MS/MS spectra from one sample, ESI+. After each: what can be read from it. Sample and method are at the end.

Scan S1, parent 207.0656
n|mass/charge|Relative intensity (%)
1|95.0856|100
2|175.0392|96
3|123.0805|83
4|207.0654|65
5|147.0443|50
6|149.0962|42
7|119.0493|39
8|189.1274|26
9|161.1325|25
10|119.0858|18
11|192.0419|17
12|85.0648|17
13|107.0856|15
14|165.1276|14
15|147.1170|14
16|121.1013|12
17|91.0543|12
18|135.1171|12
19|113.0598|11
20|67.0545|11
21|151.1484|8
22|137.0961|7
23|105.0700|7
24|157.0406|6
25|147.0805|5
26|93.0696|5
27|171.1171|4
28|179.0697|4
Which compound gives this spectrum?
Losses from the precursor: CH4O to 175.0392, C2H4O2 to 147.0443. Peaks explained: 175.0392 C10H7O3+, 147.0443 C9H7O2+, 123.0805 C8H11O+, 119.0493 C8H7O+. The ion is C11H11O4+. (p = 0.97) The spectrum may be mixed. RT = 3.0 min CE 30.

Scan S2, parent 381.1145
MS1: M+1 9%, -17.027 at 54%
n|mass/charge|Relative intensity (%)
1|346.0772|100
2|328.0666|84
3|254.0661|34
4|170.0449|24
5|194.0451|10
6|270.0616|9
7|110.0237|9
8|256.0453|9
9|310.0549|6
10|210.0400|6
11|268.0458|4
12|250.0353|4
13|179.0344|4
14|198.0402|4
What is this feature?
Losses from the precursor: H2O + NH3 to 346.0772. Ion C13H21N2O11+, likely [M+NH4]+ of C13H17NO11; structure open. (p = 0.81). RT = 3.0 min CE 30.

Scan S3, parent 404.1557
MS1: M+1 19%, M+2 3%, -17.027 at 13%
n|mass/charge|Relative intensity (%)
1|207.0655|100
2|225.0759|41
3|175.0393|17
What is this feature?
Fragment formulas: 225.0759 C11H13O5+, 207.0655 C11H11O4+, 175.0393 C10H7O3+. [M+NH4]+ of C17H22O10; a weak lead is Sinapic acid O-glucoside, COc1cc(C=CC(=O)O)cc(OC)c1OC1OC(CO)C(O)C(O)C1O or something close to it. (p = 0.52). RT = 2.9 min CE 30.
Possible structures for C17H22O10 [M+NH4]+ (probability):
Sinapic acid O-glucoside, COc1cc(C=CC(=O)O)cc(OC)c1OC1OC(CO)C(O)C(O)C1O (0.38)
Sinapoylhexoside, COc1cc(C=CC(=O)OC2OC(CO)C(O)C(O)C2O)cc(OC)c1O (0.38)
none of these (0.24)

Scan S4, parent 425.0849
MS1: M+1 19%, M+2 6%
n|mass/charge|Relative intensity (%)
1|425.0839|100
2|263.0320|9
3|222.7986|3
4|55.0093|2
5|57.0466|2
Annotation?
Losses from the precursor: C6H10O5 to 263.0320. [M+K]+ of C17H22O10; a weak lead is Sinapic acid O-glucoside, COc1cc(C=CC(=O)O)cc(OC)c1OC1OC(CO)C(O)C(O)C1O or something close to it. This ion alone may not settle the call. (p = 0.52). RT = 2.9 min CE 30.

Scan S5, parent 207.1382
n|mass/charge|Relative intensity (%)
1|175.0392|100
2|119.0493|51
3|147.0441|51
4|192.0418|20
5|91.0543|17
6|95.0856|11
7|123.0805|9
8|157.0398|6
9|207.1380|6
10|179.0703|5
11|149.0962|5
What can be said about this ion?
Fragments: 119.0493 C8H7O+, 91.0543 C7H7+. Ion formula probably C13H19O2+. Much of the strong signal is not assigned to this ion. The spectrum may be mixed. RT = 2.9 min CE 30.

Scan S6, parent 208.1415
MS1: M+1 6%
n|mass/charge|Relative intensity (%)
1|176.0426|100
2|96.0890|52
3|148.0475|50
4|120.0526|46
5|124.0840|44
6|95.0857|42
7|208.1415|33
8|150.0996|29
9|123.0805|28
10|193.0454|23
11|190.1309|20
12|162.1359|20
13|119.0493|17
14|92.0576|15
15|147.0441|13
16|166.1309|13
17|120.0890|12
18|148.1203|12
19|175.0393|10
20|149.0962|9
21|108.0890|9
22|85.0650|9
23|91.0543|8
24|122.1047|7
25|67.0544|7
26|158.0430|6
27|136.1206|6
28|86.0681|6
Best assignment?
Losses from the precursor: H2O to 190.1309, C2H2O to 166.1309, CH2O2 to 162.1359, C2H4O2 to 148.1203. The ion is C13H19O2+. What was isolated is the M+1 isotope of that ion. RT = 2.9 min CE 30.

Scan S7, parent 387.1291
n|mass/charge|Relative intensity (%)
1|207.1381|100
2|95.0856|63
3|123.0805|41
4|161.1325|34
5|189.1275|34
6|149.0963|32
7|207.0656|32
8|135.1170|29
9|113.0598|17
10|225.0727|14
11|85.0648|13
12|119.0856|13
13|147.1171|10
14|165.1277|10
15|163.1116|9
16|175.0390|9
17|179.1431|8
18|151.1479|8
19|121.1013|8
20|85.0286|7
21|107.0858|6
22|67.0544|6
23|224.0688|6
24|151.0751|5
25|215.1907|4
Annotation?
Losses from the precursor: C6H12O6 to 207.0656. Peaks explained: 207.1381 C13H19O2+, 95.0856 C7H11+. [M+H]+ of C17H22O10; a weak lead is Sinapoylhexoside, COc1cc(C=CC(=O)OC2OC(CO)C(O)C(O)C2O)cc(OC)c1O or something close to it. (p = 0.57) The spectrum may be mixed. RT = 2.9 min CE 30.

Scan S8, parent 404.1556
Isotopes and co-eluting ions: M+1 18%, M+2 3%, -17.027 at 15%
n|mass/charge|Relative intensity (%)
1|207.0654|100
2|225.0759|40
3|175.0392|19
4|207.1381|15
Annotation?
Fragments: 225.0759 C11H13O5+, 207.1381 C13H19O2+, 207.0654 C11H11O4+, 175.0392 C10H7O3+. [M+NH4]+ of C17H22O10; a weak lead is Sinapic acid O-glucoside, COc1cc(C=CC(=O)O)cc(OC)c1OC1OC(CO)C(O)C(O)C1O or something close to it. Class: Organooxygen compounds. (p = 0.52). RT = 2.9 min CE 30.
Possible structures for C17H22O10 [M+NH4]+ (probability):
Sinapic acid O-glucoside, COc1cc(C=CC(=O)O)cc(OC)c1OC1OC(CO)C(O)C(O)C1O (0.38)
Sinapoylhexoside, COc1cc(C=CC(=O)OC2OC(CO)C(O)C(O)C2O)cc(OC)c1O (0.38)
none of these (0.24)

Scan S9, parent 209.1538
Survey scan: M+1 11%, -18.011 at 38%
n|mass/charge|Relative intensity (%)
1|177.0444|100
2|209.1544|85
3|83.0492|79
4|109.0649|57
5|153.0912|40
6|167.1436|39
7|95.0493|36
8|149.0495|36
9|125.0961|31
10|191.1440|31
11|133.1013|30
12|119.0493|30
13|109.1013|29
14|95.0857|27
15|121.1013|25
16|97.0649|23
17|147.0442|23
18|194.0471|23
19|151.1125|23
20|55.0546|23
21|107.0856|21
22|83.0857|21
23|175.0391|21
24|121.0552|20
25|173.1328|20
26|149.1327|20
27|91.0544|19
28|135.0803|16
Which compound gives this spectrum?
Losses from the precursor: H2O to 191.1440, 2 H2O to 173.1328, C2H2O to 167.1436, C4H8 to 153.0912. Assigned ions: 153.0912 C9H13O2+, 109.0649 C7H9O+, 83.0492 C5H7O+. Ion C13H21O2+, likely [M+H]+ of C13H20O2; structure open. (p = 0.85). RT = 2.9 min CE 30.
Possible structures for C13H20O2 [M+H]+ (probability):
3,5,5-trimethyl-4-(3-oxobutyl)cyclohex-2-en-1-one, CC(=O)CCC1C(C)=CC(=O)CC1(C)C (0.08)
CC(=O)C=CC12OC1(C)CCCC2(C)C (0.03)
none of these (0.89)

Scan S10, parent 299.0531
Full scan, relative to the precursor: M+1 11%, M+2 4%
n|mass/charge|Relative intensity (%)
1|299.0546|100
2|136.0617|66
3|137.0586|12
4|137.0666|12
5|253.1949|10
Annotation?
The ion is C11H16KO7+. This ion alone may not settle the call. RT = 2.9 min CE 30.

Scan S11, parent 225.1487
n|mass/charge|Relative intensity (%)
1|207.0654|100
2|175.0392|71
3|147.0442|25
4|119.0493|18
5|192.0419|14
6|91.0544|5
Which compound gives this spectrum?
The ion is C13H21O3+. This ion alone may not settle the call. Much of the strong signal is not assigned to this ion. The spectrum may be mixed. RT = 3.0 min CE 30.

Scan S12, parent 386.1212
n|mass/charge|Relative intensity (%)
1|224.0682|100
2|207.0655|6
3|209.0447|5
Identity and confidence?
Losses from the precursor: C6H10O5 to 224.0682. Formula candidates: C13H25NO10P+ (100% of fragment height); C18H21NNaO7+ (100% of fragment height). If C13H25NO10P+: assigned ions: 224.0682 C7H15NO5P+, 209.0447 C10H9O5+, 207.0655 C11H11O4+. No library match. RT = 2.9 min CE 30.

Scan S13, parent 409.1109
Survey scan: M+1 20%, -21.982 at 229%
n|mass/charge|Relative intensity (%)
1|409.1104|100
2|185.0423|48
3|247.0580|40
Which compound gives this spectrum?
Losses from the precursor: C6H10O5 to 247.0580. [M+Na]+ of C17H22O10; a weak lead is Sinapoylhexoside, COc1cc(C=CC(=O)OC2OC(CO)C(O)C(O)C2O)cc(OC)c1O or something close to it. (p = 0.64). RT = 2.9 min CE 30.
Possible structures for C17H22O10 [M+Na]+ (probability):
Sinapoylhexoside, COc1cc(C=CC(=O)OC2OC(CO)C(O)C(O)C2O)cc(OC)c1O (0.13)
Sinapic acid O-glucoside, COc1cc(C=CC(=O)O)cc(OC)c1OC1OC(CO)C(O)C(O)C1O (0.07)
none of these (0.80)

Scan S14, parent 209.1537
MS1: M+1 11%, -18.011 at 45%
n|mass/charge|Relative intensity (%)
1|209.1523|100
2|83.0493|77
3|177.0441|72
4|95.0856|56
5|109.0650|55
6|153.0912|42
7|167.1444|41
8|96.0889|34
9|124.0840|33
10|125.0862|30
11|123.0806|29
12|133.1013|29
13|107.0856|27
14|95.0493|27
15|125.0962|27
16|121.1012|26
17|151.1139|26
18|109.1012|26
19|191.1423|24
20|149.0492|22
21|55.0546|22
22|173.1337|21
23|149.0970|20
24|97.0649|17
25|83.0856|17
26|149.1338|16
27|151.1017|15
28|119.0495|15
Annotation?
Losses from the precursor: H2O to 191.1423, 2 H2O to 173.1337, C4H8 to 153.0912. Low-mass fragments fit 109.0650 C7H9O+, 95.0856 C7H11+, 83.0493 C5H7O+. No confident formula. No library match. RT = 3.0 min CE 30.

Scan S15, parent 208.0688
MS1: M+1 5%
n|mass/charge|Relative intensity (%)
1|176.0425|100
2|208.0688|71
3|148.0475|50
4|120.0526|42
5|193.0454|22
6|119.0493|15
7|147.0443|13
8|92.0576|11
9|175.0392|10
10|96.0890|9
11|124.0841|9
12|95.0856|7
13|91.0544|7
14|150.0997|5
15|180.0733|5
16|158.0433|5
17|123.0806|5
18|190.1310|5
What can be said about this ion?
Losses from the precursor: CH4O to 176.0425, C2H4O2 to 148.0475. The ion is C11H11O4+. What was isolated is the M+1 isotope of that ion. RT = 2.9 min CE 30.

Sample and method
Source: Arabidopsis thaliana
Mass spectrometer: Thermo Q Exactive HF hybrid Orbitrap
Method: HILIC amide, positive mode
Material: plant tissue
Title: Arabidopsis Nit1 knockout metabolomics
Accession: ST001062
